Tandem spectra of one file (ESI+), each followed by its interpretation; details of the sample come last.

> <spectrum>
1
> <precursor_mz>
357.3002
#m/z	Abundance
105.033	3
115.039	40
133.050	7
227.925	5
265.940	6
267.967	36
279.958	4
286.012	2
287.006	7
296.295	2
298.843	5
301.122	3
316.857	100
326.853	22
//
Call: Ion formula probably C21H41O4+. Some main peaks are unassigned, so the spectrum may be mixed. Eluted at 1574 s.

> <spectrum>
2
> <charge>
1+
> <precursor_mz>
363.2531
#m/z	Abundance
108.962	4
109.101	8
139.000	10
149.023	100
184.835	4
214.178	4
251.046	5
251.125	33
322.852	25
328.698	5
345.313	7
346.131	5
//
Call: Likely formula C20H36O4 ([M+Na]+, ion C20H36NaO4+). Eluted at 1582 s.

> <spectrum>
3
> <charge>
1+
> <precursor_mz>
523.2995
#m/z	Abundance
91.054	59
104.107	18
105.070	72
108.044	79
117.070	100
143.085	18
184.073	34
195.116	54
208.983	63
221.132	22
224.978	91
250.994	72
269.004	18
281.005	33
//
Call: Small ions: 143.085 C11H11+, 117.070 C9H9+, 108.044 C6H6NO+, 105.070 C8H9+, 104.107 C5H14NO+, 91.054 C7H7+. Often a marker: 104.107 (choline), 91.054 (benzyl or tropylium); isomers are possible. Eluted at 1584 s.

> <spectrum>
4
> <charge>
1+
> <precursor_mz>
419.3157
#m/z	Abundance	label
95.086	7	C7H11+
108.893	6
117.070	18	C9H9+
146.907	5
149.023	100	C8H5O3+
232.245	6
238.159	6
272.712	6
356.255	11
361.270	15
401.342	8
//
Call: Likely formula C26H42O4 ([M+H]+, ion C26H43O4+). Likely class: Benzene and substituted derivatives. (p = 0.70). Eluted at 1585 s.
Ranked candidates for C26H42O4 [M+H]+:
Diisononyl phthalate, CC(C)CCCCCCOC(=O)c1ccccc1C(=O)OCCCCCCC(C)C, p=0.15
Octyl decyl phthalate, CCCCCCCCCCOC(=O)c1ccccc1C(=O)OCCCCCCCC, p=0.05
something else, p=0.80

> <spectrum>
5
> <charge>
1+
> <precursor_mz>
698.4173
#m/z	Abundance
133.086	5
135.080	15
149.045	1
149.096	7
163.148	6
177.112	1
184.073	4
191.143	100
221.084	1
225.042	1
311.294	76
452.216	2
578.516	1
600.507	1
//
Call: Small ions: 163.148 C12H19+, 135.080 C9H11O+. Eluted at 1591 s.

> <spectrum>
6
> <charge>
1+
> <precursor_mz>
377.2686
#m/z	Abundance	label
102.139	7
133.085	13
137.980	9
149.023	100	C8H5O3+
237.200	9
284.294	13
321.027	12
346.027	8
//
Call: Ion formula probably C23H37O4+. (p = 0.83). Eluted at 1600 s.
Ranked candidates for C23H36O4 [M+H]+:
2-(3,12-dimethyltridecan-4-yloxycarbonyl)benzoic acid, CCC(C)C(CCCCCCCC(C)C)OC(=O)c1ccccc1C(=O)O, p=0.11
2-(2,12-dimethyltridecan-4-yloxycarbonyl)benzoic acid, CC(C)CCCCCCCC(CC(C)C)OC(=O)c1ccccc1C(=O)O, p=0.07
2-(2-methyltetradecan-5-yloxycarbonyl)benzoic acid, CCCCCCCCCC(CCC(C)C)OC(=O)c1ccccc1C(=O)O, p=0.05
2-(13-methyltetradecan-7-yloxycarbonyl)benzoic acid, CCCCCCC(CCCCCC(C)C)OC(=O)c1ccccc1C(=O)O, p=0.05
2-(13-methyltetradecan-5-yloxycarbonyl)benzoic acid, CCCCC(CCCCCCCC(C)C)OC(=O)c1ccccc1C(=O)O, p=0.05
something else, p=0.67

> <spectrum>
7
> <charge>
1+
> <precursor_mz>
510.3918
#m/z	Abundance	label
104.107	100	C5H14NO+
125.000	4
184.073	18	C5H15NO4P+
369.337	1
449.242	1
510.390	43	precursor
//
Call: Likely the lipid LPC O-18:0 (C26H56NO6P, [M+H]+). (p = 0.75). Eluted at 1605 s.

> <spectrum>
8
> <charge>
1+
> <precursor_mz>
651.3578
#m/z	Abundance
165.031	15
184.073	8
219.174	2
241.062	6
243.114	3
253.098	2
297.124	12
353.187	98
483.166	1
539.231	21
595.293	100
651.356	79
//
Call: Precursor loses C4H8 to 595.293. Candidate ion formulas, none certain: C35H57O7P2+, score 0.45. Eluted at 1612 s.

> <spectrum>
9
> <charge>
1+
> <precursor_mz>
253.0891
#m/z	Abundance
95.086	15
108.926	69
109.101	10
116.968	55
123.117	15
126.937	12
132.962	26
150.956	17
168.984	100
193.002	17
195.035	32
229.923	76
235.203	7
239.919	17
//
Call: Small ions: 123.117 C9H15+, 109.101 C8H13+, 95.086 C7H11+. Eluted at 1621 s.

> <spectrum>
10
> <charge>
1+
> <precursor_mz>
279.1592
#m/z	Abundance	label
95.086	19	C7H11+
109.101	15	C8H13+
121.101	16	C9H13+
123.116	9	C9H15+
135.117	13	C10H15+
149.023	100	C8H5O3+
149.132	12	C11H17+
161.131	8
179.036	9
201.047	10
205.962	8
220.917	15
238.929	12
261.219	19
//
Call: Likely formula C16H22O4 ([M+H]+, ion C16H23O4+). Likely class: Benzene and substituted derivatives. (p = 0.87). Eluted at 1622 s.

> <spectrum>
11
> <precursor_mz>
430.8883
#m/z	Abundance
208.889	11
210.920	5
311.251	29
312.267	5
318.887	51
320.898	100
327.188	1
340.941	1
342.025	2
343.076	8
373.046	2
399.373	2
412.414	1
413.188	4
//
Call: Reads as inorganic or metal-containing ion. A better scan would help confirm this. (p = 0.78). Eluted at 1633 s.

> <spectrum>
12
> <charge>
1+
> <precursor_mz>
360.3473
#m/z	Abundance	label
91.054	51	C7H7+
119.085	86	C9H11+
185.061	6
193.084	7
223.921	6
229.921	11
235.173	6
240.269	26	C16H34N+
268.300	55	C18H38N+ (loss of C3H8O3)
269.966	25
271.961	7
318.857	8
320.854	100
330.850	18
//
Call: Ion formula probably C21H46NO3+. A better scan would help confirm this. (p = 0.69). Eluted at 1635 s.
Ranked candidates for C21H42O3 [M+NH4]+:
Propylene glycol monostearate, CCCCCCCCCCCCCCCCCC(=O)OCC(C)O, p=0.14
something else, p=0.86

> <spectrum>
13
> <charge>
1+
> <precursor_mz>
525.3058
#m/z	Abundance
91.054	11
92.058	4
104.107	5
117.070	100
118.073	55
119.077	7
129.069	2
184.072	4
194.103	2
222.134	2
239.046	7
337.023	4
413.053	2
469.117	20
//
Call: Small ions: 117.070 C9H9+, 104.107 C5H14NO+, 91.054 C7H7+. Eluted at 1637 s.

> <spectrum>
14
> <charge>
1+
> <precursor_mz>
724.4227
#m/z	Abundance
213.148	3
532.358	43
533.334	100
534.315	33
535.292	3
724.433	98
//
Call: Candidate ion formulas, none certain: C45H58NO7+, score 0.11. Eluted at 1654 s.

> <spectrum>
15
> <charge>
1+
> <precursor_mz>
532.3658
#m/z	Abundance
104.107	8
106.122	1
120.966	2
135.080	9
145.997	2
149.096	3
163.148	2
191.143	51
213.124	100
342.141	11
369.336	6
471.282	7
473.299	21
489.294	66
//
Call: Small ions: 135.080 C9H11O+, 104.107 C5H14NO+. Eluted at 1659 s.

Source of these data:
Source: Homo sapiens
Acquired on: LTQ Orbitrap Velos
Extract: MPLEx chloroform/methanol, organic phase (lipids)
Strain: Calu-3
Material: cultured lung cells, lipid extract
Treatment: pandemic H1N1 influenza virus (Cal04)
Time: 36 h
Method: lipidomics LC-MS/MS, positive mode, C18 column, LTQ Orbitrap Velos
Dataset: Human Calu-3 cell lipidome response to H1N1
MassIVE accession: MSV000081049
